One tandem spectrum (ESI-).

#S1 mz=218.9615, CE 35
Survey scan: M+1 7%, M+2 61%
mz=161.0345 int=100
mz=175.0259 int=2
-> Ion formula probably C8H5Cl2O3-. A better scan would help confirm this. Much of the strong signal is not assigned to this ion. tR 51.1 min.

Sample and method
Listed for the study as a whole: Jatropha curcas, blank sample
Acquired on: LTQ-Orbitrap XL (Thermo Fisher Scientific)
Sample metadata: tissue: fruit; dev stage: stage 2; organism: Jatropha curcas; isolate: KDRI2022_SE15_JC0002
Dataset: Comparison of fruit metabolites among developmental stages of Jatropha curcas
